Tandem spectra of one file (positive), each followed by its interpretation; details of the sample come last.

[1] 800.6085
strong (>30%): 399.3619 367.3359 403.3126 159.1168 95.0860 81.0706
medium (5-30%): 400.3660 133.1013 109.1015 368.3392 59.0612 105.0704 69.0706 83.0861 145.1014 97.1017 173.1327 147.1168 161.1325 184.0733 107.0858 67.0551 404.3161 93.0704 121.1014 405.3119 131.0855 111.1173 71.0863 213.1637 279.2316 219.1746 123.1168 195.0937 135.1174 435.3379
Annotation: Low-mass fragments fit 145.1014 C11H13+, 135.1174 C10H15+, 133.1013 C10H13+, 131.0855 C10H11+, 123.1168 C9H15+, 121.1014 C9H13+, 111.1173 C8H15+, 109.1015 C8H13+, 107.0858 C8H11+, 105.0704 C8H9+, 97.1017 C7H13+, 95.0860 C7H11+, 93.0704 C7H9+, 83.0861 C6H11+, 81.0706 C6H9+, 71.0863 C5H11+, 69.0706 C5H9+, 67.0551 C5H7+, 59.0612 C2H7N2+. Formula: undetermined. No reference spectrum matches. It comes off at 13.4 min.

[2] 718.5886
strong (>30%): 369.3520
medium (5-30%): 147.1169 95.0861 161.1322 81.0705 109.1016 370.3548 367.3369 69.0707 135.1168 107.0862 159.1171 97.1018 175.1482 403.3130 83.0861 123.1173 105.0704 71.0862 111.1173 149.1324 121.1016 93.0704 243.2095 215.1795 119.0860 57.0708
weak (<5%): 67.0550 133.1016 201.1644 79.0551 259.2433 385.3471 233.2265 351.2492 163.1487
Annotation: Low-mass fragments fit 159.1171 C12H15+, 147.1169 C11H15+, 135.1168 C10H15+, 123.1173 C9H15+, 121.1016 C9H13+, 119.0860 C9H11+, 111.1173 C8H15+, 109.1016 C8H13+, 107.0862 C8H11+, 105.0704 C8H9+, 97.1018 C7H13+, 95.0861 C7H11+, 93.0704 C7H9+, 83.0861 C6H11+, 81.0705 C6H9+, 71.0862 C5H11+, 69.0707 C5H9+, 57.0708 C4H9+. Formula: undetermined. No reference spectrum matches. It comes off at 13.5 min.

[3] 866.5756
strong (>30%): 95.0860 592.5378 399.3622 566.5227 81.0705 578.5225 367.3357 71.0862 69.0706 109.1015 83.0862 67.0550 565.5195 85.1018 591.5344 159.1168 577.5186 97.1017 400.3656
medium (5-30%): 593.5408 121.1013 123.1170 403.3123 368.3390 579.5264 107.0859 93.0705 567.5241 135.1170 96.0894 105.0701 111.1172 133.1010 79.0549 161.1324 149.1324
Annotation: Low-mass fragments fit 135.1170 C10H15+, 123.1170 C9H15+, 121.1013 C9H13+, 111.1172 C8H15+, 109.1015 C8H13+, 107.0859 C8H11+, 105.0701 C8H9+, 97.1017 C7H13+, 95.0860 C7H11+, 93.0705 C7H9+, 85.1018 C6H13+, 83.0862 C6H11+, 81.0705 C6H9+, 79.0549 C6H7+, 71.0862 C5H11+, 69.0706 C5H9+, 67.0550 C5H7+. Formula: undetermined. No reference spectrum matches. It comes off at 13.4 min.

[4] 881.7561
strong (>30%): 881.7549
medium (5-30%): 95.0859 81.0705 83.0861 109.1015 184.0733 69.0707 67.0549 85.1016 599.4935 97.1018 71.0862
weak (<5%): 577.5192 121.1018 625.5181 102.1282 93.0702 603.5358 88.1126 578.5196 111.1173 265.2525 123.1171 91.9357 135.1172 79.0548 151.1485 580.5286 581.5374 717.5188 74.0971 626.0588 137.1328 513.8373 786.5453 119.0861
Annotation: Low-mass fragments fit 151.1485 C11H19+, 137.1328 C10H17+, 135.1172 C10H15+, 123.1171 C9H15+, 121.1018 C9H13+, 119.0861 C9H11+, 111.1173 C8H15+, 109.1015 C8H13+, 102.1282 C6H16N+, 97.1018 C7H13+, 95.0859 C7H11+, 93.0702 C7H9+, 88.1126 C5H14N+, 85.1016 C6H13+, 83.0861 C6H11+, 81.0705 C6H9+, 79.0548 C6H7+, 74.0971 C4H12N+, 71.0862 C5H11+, 69.0707 C5H9+, 67.0549 C5H7+. Formula: undetermined. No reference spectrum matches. It comes off at 13.4 min.

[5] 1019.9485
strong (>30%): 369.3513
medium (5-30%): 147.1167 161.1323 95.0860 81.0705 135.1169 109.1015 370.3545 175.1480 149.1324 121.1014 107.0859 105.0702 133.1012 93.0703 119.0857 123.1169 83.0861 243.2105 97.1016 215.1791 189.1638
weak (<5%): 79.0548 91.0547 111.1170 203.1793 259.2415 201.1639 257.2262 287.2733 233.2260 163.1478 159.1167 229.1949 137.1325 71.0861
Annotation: Low-mass fragments fit 135.1169 C10H15+, 133.1012 C10H13+, 123.1169 C9H15+, 121.1014 C9H13+, 119.0857 C9H11+, 109.1015 C8H13+, 107.0859 C8H11+, 105.0702 C8H9+, 97.1016 C7H13+, 95.0860 C7H11+, 93.0703 C7H9+, 83.0861 C6H11+, 81.0705 C6H9+. Formula: undetermined. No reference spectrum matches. It comes off at 13.5 min.

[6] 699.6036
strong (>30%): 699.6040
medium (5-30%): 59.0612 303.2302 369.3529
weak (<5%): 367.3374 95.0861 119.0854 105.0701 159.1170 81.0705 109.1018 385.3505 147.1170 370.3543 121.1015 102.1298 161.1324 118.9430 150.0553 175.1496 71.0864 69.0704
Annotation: Ion formula C47H80NaO2+; adduct and structure open. Likely class: Steroids and steroid derivatives. It comes off at 13.4 min.
Fragment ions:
699.6040 C47H80NaO2+ (precursor)
385.3505 C27H45O+
303.2302 C18H32NaO2+
175.1496 C13H19+
161.1324 C12H17+
159.1170 C12H15+
147.1170 C11H15+
121.1015 C9H13+
119.0854 C9H11+
109.1018 C8H13+
105.0701 C8H9+
95.0861 C7H11+
81.0705 C6H9+
71.0864 C5H11+
69.0704 C5H9+

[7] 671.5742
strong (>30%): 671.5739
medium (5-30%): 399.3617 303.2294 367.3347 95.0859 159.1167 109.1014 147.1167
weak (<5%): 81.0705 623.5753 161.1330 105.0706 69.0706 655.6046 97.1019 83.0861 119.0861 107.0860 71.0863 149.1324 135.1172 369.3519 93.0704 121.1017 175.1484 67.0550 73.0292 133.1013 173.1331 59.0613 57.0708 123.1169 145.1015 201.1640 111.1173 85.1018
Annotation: Ion C45H76NaO2+, likely [M+Na]+ of C45H76O2; structure open. Likely class: Steroids and steroid derivatives. It comes off at 13.4 min.
Fragment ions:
671.5739 C45H76NaO2+ (precursor)
303.2294 C18H32NaO2+
175.1484 C13H19+
173.1331 C13H17+
161.1330 C12H17+
159.1167 C12H15+
149.1324 C11H17+
147.1167 C11H15+
135.1172 C10H15+
133.1013 C10H13+
121.1017 C9H13+
119.0861 C9H11+
109.1014 C8H13+
107.0860 C8H11+
105.0706 C8H9+
97.1019 C7H13+
95.0859 C7H11+
93.0704 C7H9+
83.0861 C6H11+
81.0705 C6H9+
73.0292 C3H5O2+
71.0863 C5H11+
69.0706 C5H9+
67.0550 C5H7+
57.0708 C4H9+

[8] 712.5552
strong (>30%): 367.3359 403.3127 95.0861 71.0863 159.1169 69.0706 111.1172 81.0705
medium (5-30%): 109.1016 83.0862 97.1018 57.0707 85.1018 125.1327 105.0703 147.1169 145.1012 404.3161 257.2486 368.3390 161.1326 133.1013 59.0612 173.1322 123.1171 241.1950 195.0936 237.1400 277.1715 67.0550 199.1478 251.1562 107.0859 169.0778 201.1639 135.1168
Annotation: Low-mass fragments fit 147.1169 C11H15+, 133.1013 C10H13+, 125.1327 C9H17+, 123.1171 C9H15+, 111.1172 C8H15+, 109.1016 C8H13+, 107.0859 C8H11+, 105.0703 C8H9+, 97.1018 C7H13+, 95.0861 C7H11+, 85.1018 C6H13+, 83.0862 C6H11+, 81.0705 C6H9+, 71.0863 C5H11+, 69.0706 C5H9+, 67.0550 C5H7+, 59.0612 C2H7N2+, 57.0707 C4H9+. Ranked ion formulas (unconfirmed): C44H74NO6+ 0.14. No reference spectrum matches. It comes off at 13.5 min.

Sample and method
Organism: Homo sapiens
Preparation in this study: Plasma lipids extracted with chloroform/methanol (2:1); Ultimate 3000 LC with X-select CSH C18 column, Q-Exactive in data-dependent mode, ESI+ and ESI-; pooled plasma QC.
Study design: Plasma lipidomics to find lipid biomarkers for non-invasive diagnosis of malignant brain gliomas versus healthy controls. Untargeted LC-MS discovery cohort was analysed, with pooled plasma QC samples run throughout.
Extract: chloroform/methanol (2:1)
Material: plasma
Study: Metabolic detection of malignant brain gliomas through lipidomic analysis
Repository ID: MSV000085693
